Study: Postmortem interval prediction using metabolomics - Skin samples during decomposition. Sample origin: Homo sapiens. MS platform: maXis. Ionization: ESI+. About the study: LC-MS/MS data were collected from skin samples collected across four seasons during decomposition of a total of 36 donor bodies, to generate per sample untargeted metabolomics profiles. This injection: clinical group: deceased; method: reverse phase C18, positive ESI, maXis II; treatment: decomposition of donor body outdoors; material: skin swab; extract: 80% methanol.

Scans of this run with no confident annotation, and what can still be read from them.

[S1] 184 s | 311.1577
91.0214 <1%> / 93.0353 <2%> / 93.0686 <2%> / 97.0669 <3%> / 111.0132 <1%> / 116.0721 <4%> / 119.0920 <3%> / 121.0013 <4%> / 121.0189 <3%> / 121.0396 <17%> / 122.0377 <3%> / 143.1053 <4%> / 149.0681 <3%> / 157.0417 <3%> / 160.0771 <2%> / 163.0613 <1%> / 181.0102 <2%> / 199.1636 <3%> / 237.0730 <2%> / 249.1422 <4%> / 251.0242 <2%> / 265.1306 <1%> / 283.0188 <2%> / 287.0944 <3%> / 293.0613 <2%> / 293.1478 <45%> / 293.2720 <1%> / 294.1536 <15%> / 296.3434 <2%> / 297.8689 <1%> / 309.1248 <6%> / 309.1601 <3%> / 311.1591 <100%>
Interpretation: Neutral losses: H2O to 293.1478. Small ions: 116.0721 C5H10NO2+.

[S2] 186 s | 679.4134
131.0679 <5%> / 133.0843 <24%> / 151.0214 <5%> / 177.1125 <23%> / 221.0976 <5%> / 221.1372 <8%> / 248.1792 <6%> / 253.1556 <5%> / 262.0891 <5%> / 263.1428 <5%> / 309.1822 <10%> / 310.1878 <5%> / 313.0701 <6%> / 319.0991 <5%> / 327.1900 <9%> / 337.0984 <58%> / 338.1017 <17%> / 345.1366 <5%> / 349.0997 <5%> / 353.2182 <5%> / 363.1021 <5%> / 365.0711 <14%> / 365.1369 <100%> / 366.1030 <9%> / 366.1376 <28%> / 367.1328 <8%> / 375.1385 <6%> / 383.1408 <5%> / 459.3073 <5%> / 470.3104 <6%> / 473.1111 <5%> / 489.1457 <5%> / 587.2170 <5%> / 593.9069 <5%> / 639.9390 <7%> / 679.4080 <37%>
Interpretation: Best ion formula, uncertain: C30H63O16+. This scan alone may not settle the call.

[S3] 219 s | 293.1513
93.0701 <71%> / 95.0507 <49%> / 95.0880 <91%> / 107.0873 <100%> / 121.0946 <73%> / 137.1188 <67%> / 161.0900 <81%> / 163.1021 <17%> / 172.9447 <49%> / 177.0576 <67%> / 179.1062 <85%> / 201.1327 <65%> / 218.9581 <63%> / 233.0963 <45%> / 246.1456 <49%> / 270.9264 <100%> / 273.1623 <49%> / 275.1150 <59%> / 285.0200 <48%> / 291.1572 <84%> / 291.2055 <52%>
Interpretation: Small ions: 107.0873 C8H11+, 95.0507 C6H7O+.

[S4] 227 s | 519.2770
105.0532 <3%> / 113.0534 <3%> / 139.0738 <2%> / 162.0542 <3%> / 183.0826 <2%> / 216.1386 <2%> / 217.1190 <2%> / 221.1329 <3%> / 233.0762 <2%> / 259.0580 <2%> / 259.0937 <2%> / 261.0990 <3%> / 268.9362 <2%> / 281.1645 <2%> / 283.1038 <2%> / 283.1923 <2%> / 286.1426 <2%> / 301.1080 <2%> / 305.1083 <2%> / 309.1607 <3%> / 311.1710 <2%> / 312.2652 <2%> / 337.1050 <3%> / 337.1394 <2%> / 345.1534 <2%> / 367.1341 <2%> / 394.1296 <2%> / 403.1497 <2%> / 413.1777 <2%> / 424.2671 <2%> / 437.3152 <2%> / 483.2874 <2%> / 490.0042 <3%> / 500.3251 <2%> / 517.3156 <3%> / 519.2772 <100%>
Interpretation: Best ion formula, uncertain: C23H44NaO11+. Another ion of the same compound would help confirm this.

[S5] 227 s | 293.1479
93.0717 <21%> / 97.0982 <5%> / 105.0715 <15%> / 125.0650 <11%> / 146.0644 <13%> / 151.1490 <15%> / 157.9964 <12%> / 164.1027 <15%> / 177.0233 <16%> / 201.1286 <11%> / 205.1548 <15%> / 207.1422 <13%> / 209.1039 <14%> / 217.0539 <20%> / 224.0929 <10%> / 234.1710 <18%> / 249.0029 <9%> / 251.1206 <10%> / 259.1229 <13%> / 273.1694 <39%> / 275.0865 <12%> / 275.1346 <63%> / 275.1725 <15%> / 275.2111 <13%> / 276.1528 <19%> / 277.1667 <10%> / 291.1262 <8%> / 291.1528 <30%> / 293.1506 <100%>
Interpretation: Small ions: 151.1490 C11H19+, 93.0717 C7H9+.

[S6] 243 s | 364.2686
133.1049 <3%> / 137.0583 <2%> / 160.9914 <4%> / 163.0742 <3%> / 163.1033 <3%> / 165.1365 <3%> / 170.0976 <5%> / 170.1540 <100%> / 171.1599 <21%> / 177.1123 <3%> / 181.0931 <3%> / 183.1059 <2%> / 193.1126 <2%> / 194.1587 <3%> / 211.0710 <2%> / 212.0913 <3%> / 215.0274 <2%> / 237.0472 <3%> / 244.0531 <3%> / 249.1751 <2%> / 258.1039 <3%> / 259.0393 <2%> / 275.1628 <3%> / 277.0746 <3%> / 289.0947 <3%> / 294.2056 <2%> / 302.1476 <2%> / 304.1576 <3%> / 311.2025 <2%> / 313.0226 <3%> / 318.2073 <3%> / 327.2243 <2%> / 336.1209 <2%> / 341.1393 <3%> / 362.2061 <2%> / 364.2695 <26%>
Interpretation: Formula candidates: C18H38NO6+ (score 0.49, explains 48%).

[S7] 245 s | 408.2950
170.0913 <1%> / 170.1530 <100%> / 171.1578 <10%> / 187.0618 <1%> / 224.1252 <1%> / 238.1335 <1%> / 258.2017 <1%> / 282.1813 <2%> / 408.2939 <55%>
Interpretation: Not annotated.

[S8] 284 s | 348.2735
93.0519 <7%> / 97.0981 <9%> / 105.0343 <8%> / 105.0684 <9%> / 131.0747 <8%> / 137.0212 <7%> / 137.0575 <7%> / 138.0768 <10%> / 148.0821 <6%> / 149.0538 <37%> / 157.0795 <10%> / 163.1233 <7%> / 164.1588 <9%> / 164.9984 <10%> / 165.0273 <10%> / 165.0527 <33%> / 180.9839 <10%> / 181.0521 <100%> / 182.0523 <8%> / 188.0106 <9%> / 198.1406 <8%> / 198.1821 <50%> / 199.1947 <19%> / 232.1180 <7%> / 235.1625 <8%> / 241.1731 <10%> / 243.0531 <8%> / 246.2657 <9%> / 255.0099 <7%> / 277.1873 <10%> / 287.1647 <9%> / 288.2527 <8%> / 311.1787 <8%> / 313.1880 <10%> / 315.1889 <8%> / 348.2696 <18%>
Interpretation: Composition C18H38NO5+; not identified further. This scan alone may not settle the call.

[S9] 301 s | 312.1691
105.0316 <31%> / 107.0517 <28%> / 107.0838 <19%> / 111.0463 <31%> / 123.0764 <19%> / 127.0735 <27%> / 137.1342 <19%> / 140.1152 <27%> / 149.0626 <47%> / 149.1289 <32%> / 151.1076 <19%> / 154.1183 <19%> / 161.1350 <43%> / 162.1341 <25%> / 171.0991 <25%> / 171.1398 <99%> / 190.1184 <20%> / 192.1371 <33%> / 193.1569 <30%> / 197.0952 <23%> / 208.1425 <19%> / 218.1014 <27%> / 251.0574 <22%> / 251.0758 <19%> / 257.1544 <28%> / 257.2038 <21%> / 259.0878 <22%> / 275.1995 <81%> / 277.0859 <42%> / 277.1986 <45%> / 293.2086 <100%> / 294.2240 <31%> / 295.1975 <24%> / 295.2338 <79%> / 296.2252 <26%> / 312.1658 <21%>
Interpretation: Small ions: 171.1398 C10H19O2+, 137.1342 C10H17+.

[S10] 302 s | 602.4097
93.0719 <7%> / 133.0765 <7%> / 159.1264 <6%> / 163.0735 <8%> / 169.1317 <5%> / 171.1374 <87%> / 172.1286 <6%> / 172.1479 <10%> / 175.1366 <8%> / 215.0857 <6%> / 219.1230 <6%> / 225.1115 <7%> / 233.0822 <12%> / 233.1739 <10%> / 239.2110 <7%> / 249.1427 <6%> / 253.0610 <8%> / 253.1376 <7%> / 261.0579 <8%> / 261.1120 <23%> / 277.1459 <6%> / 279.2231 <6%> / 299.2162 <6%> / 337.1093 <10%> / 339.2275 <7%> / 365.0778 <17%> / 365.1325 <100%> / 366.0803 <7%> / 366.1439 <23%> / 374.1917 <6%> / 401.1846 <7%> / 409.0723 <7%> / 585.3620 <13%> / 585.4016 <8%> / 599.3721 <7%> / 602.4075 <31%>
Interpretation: Composition C28H60NO12+; not identified further. This scan alone may not settle the call.

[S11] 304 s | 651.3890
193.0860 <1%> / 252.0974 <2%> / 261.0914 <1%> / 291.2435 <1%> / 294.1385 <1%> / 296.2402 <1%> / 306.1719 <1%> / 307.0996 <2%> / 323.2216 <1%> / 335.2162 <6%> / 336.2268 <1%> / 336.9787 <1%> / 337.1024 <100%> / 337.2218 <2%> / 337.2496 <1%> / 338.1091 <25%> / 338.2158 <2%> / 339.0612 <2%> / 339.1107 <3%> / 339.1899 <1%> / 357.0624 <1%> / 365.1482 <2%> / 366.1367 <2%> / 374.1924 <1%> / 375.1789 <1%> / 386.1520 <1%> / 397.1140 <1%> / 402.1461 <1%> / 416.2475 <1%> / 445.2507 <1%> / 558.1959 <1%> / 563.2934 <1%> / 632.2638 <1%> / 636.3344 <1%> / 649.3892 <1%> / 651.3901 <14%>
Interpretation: Best ion formula, uncertain: C30H60NaO13+. Another ion of the same compound would help confirm this.

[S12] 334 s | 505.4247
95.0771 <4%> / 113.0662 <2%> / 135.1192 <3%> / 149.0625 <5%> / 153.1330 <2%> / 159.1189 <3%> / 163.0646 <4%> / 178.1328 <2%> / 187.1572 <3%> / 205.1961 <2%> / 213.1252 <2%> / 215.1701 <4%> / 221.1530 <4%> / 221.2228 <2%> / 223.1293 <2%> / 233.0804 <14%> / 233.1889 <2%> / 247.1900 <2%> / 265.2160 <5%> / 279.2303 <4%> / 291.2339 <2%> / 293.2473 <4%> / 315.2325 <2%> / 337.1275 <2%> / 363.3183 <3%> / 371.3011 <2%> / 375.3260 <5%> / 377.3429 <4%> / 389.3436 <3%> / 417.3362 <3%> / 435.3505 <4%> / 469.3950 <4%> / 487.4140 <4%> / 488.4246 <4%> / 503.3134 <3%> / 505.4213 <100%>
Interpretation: Best ion formula, uncertain: C32H57O4+. Another ion of the same compound would help confirm this.

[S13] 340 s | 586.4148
89.0622 <2%> / 98.9613 <1%> / 123.0467 <1%> / 133.0877 <3%> / 161.1286 <1%> / 177.1033 <1%> / 185.1060 <1%> / 198.0746 <2%> / 199.1118 <3%> / 199.1692 <100%> C12H23O2+ / 200.1730 <15%> / 201.1765 <2%> / 221.1442 <2%> / 243.1928 <3%> / 245.2128 <2%> / 283.1728 <2%> / 287.1629 <1%> / 293.1980 <2%> / 331.2610 <2%> / 337.0891 <1%> / 338.1136 <1%> / 349.1218 <1%> / 357.2275 <1%> / 378.0793 <1%> / 409.2818 <1%> / 525.3164 <1%> / 525.3757 <1%> / 569.2304 <2%> / 569.2591 <2%> / 569.3166 <5%> / 569.3885 <15%> C28H57O11+ (NH3 lost) / 570.3973 <8%> / 571.3947 <2%> / 583.3002 <1%> / 584.3516 <3%> / 586.4125 <50%> precursor
Interpretation: [M+NH4]+ of C28H56O11; best candidate, uncertain: CCCCCCCCCC(=O)OCCOCCOCCOCCOCCOCCOCCOCCOCCO. Class: Fatty Acyls. (p = 0.66).
Candidates for C28H56O11 [M+NH4]+, with the chance of each: 66% CCCCCCCCCC(=O)OCCOCCOCCOCCOCCOCCOCCOCCOCCO | 34% none of these

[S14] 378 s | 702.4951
89.0527 <2%> / 102.0686 <2%> / 121.1062 <2%> / 133.0866 <8%> C6H13O3+ / 134.0897 <3%> / 150.0489 <2%> / 165.0934 <3%> / 177.1149 <5%> / 178.1097 <2%> / 189.1185 <2%> / 197.1058 <2%> / 221.1231 <2%> / 227.1450 <4%> C16H19O+ / 227.2018 <100%> C14H27O2+ / 228.1987 <12%> / 229.2040 <4%> / 231.1530 <2%> / 237.1223 <2%> / 243.1542 <4%> / 247.1867 <3%> / 247.2176 <3%> / 263.2352 <2%> / 291.2315 <2%> / 299.1747 <2%> / 335.2619 <2%> / 369.1503 <2%> / 409.1626 <3%> / 535.3856 <2%> / 605.2939 <2%> / 641.2971 <3%> / 641.4415 <20%> C32H65O12+ (C2H7NO lost) / 642.2777 <2%> / 642.4483 <5%> C31H64NO12+ (C3H8O lost) / 643.4273 <2%> / 700.4622 <2%> / 702.4865 <11%>
Interpretation: Best ion formula, uncertain: C34H72NO13+. Another ion of the same compound would help confirm this. (p = 0.66)

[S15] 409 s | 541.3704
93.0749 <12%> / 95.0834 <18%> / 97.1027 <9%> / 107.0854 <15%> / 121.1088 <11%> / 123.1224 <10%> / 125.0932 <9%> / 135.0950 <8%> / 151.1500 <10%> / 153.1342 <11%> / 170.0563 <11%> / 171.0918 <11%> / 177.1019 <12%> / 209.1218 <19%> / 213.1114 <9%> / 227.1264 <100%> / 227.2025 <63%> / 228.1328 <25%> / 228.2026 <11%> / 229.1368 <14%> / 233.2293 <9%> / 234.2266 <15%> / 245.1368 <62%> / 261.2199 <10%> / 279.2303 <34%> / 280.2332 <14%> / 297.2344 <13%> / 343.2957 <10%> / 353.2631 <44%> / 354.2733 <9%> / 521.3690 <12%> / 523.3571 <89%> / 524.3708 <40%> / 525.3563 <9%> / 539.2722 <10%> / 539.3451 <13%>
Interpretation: Neutral losses: HF to 521.3690. Small ions: 151.1500 C11H19+, 97.1027 C7H13+.

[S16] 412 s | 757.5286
89.0587 <1%> / 133.0874 <4%> C6H13O3+ / 177.1132 <3%> / 221.1398 <1%> / 255.2307 <100%> C16H31O2+ / 256.2334 <17%> / 257.2350 <2%> / 299.2425 <1%> / 387.3152 <2%> / 431.3329 <1%> / 757.5236 <16%> precursor
Interpretation: Likely CCCCCCCCCCCCCC(=O)OCCOCCOCCOCCOCCOCCOCCOCCOCCOCCOCCOCCO or a close isomer (C38H76O14, [M+H]+). (p = 0.72).
Candidates for C38H76O14 [M+H]+, with the chance of each: 72% CCCCCCCCCCCCCC(=O)OCCOCCOCCOCCOCCOCCOCCOCCOCCOCCOCCOCCO | 28% none of these
